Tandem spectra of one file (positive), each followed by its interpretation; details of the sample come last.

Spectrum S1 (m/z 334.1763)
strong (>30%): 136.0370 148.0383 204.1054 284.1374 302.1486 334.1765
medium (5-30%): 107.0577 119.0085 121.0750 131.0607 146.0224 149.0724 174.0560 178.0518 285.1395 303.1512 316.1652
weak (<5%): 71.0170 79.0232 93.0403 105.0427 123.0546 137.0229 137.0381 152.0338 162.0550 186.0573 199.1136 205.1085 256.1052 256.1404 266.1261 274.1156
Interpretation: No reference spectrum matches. No confident formula. Neutral losses: CH4O to 302.1486. Low-mass fragments fit 131.0607 C8H7N2+. Observed at 174 s.

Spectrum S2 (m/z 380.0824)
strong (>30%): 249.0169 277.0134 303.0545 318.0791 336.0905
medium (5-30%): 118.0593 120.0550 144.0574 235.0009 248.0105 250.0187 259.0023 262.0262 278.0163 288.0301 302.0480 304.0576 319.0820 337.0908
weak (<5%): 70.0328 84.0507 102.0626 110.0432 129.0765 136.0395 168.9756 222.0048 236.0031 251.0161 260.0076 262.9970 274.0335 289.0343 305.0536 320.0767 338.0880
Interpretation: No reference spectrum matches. No confident formula. Neutral losses: CO2 to 336.0905. Low-mass fragments fit 120.0550 C6H6N3+. Observed at 121 s.

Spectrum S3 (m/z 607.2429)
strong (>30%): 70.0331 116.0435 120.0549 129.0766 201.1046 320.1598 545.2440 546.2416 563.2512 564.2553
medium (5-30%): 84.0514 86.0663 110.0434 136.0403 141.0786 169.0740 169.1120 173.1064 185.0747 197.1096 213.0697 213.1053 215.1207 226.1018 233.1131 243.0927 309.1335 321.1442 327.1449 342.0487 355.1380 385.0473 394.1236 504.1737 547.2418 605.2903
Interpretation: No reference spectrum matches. No confident formula. Neutral losses: CO2 to 563.2512. Low-mass fragments fit 173.1064 C11H13N2+, 120.0549 C6H6N3+. Observed at 160 s.

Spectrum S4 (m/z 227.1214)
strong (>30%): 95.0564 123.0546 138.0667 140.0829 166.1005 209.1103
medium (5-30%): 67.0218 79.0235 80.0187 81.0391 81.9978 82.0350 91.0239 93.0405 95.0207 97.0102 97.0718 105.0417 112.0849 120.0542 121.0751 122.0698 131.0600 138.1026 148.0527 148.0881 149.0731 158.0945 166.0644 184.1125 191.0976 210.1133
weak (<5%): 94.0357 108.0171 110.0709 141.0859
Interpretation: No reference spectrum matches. No confident formula. Neutral losses: H2O to 209.1103, C6H6 to 149.0731. Low-mass fragments fit 121.0751 C7H9N2+. Observed at 166 s.

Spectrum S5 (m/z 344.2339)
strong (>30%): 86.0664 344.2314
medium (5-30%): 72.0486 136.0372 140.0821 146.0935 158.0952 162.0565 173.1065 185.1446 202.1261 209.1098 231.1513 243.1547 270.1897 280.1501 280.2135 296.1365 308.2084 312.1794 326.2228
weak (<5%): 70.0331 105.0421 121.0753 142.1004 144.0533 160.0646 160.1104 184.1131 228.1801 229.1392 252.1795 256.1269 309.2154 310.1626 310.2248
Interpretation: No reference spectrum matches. No confident formula. Neutral losses: H2O to 326.2228. Low-mass fragments fit 173.1065 C11H13N2+, 121.0753 C7H9N2+. Observed at 176 s.

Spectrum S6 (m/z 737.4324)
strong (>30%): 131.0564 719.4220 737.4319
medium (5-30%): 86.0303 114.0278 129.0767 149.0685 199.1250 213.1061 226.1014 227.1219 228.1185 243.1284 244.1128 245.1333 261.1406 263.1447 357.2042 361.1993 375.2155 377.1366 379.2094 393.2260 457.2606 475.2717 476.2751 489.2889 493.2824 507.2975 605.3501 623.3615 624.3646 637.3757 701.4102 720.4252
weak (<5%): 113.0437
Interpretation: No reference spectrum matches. No confident formula. Neutral losses: H2O to 719.4220, 2 H2O to 701.4102. Observed at 155 s.

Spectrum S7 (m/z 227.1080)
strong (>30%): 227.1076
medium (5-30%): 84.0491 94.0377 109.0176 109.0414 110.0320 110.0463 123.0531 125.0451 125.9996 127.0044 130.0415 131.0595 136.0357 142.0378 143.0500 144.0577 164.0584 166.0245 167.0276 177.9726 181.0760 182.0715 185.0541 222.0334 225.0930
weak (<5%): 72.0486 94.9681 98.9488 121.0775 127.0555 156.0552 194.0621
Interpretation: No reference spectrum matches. No confident formula. Observed at 136 s.

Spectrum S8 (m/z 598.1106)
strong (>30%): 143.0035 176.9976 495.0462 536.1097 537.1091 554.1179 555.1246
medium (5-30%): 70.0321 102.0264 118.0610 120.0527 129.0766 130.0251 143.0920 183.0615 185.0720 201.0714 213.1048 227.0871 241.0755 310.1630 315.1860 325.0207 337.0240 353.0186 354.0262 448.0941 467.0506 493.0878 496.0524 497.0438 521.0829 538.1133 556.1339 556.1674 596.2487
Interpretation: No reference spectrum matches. No confident formula. Neutral losses: CO2 to 554.1179. Low-mass fragments fit 143.0920 C5H11N4O+. Observed at 127 s.

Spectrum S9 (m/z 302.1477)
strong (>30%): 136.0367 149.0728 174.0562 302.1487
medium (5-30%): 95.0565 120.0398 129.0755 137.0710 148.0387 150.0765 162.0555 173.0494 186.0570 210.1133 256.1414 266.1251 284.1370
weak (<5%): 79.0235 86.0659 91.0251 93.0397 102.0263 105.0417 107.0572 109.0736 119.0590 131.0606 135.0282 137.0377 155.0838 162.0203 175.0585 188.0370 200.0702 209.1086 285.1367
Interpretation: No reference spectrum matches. No confident formula. Neutral losses: H2O to 284.1370, 2 H2O to 266.1251, CH2O2 to 256.1414. Low-mass fragments fit 137.0710 C7H9N2O+, 131.0606 C8H7N2+. Observed at 172 s.

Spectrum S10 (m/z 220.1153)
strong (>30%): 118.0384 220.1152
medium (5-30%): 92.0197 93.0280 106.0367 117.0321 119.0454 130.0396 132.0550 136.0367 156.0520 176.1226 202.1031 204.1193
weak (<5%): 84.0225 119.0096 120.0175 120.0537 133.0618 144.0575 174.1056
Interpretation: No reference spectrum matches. No confident formula. Neutral losses: H2O to 202.1031. Observed at 168 s.

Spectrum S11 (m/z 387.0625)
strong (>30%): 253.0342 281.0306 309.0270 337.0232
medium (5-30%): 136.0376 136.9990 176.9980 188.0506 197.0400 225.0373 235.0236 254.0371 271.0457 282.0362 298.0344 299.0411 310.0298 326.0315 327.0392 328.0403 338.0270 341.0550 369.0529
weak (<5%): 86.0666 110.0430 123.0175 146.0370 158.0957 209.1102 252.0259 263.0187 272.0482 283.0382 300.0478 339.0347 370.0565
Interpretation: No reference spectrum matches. Formula candidates: C19H13F2N2O3S+, score 0.44; C16H14F3N2O4S+, score 0.39; C13H15N4O8S+, score 0.10. Neutral losses: CH2O2 to 341.0550, C2H4O2 to 327.0392. Observed at 177 s.

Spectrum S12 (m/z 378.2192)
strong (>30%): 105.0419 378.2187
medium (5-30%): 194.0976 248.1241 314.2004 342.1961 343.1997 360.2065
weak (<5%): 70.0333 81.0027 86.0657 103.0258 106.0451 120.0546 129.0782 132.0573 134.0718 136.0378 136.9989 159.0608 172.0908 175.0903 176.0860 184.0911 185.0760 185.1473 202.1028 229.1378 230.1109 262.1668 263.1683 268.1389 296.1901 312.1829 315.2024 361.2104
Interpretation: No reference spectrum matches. No confident formula. Neutral losses: H2O to 360.2065, 2 H2O to 342.1961. Observed at 183 s.

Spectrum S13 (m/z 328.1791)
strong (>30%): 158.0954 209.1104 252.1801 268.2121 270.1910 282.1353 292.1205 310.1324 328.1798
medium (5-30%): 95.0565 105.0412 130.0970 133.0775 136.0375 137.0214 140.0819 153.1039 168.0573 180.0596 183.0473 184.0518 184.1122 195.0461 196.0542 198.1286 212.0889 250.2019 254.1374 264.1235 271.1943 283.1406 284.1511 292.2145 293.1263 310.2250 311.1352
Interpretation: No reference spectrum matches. No confident formula. Neutral losses: C2H6O to 282.1353. Low-mass fragments fit 130.0970 C5H12N3O+. Observed at 191 s.

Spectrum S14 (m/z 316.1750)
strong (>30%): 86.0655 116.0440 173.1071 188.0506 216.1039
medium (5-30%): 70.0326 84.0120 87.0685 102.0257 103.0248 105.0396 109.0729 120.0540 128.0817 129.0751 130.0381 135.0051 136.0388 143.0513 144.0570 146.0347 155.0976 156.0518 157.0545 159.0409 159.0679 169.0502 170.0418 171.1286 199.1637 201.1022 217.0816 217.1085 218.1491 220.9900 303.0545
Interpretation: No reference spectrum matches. No confident formula. Low-mass fragments fit 173.1071 C11H13N2+, 128.0817 C5H10N3O+. Observed at 95 s.

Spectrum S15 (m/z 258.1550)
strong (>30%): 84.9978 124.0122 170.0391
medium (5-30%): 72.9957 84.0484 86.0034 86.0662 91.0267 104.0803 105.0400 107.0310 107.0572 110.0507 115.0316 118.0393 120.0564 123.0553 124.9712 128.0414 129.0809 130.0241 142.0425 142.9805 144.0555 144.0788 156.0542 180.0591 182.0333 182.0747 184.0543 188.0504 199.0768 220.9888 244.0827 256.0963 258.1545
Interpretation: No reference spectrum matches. No confident formula. Observed at 94 s.

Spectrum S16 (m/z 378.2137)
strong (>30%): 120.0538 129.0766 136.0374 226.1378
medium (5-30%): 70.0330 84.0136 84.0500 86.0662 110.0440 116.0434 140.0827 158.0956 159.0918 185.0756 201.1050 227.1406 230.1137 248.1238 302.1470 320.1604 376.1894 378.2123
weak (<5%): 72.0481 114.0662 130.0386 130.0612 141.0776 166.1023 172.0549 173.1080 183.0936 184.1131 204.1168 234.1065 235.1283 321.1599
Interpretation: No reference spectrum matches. No confident formula. Low-mass fragments fit 159.0918 C10H11N2+, 158.0956 C11H12N+. Observed at 146 s.

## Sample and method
Study organism: Several mushrooms species
Acquired on: impact HD
Sample: setting: wild collected, mushroom festival, rural; material: mushroom fruiting body tissue; extract: methanol
Study: Mount Pisgah Mushrooms 2019 Samples
MassIVE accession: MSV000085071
